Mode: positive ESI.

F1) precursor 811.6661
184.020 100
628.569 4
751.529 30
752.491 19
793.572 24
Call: Best ion formula, uncertain: C47H92N2O6P+. This scan alone may not settle the call. RT = 1353 s

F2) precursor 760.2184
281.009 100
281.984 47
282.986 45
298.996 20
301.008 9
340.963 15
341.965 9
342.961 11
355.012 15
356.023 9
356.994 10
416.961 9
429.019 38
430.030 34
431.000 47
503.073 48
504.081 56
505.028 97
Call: Reads as siloxane background ion. This scan alone may not settle the call. Confidence 0.93. RT = 1353 s

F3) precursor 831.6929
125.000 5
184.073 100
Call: C47H96N2O7P+; most likely C47H95N2O7P as [M+H]+. No structure assigned. Confidence 0.84. RT = 1353 s.
Peak assignments: 125.000 C2H6O4P+ | 184.073 C5H15NO4P+

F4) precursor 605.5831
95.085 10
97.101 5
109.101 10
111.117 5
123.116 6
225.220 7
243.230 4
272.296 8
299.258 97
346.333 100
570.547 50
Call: Mass differences fit H2O + NH3 to 570.547. Fragments with one fitting formula: 123.116 C9H15+, 111.117 C8H15+, 109.101 C8H13+, 95.085 C7H11+. Formula: undetermined. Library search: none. RT = 1355 s

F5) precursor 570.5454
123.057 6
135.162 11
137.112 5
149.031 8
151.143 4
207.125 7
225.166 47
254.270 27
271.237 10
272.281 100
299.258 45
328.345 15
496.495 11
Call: Best ion formula, uncertain: C35H72NO4+. This scan alone may not settle the call. RT = 1357 s

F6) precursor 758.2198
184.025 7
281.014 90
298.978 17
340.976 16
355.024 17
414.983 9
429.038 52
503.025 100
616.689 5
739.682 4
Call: Reads as siloxane background ion. This scan alone may not settle the call. Confidence 0.93. RT = 1370 s

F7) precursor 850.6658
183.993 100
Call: Likely the lipid PC 42:3 (C50H94NO8P, [M+H-H2O]+). This scan alone may not settle the call. Confidence 0.73. RT = 1370 s.
Peak assignments: 183.993 C7H5O4P+•

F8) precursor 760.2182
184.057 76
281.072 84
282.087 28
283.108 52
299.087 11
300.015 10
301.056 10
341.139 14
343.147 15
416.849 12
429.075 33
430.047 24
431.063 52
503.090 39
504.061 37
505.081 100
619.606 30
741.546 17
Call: Reads as siloxane background ion. This scan alone may not settle the call. Confidence 0.93. RT = 1371 s

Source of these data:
Organism or sample type: Homo sapiens
Instrument: LTQ Velos ETD
Sample: clinical group: undiagnosed disease network participant (proband or relative); material: blood plasma; method: LC-MS/MS lipidomics positive mode
Title: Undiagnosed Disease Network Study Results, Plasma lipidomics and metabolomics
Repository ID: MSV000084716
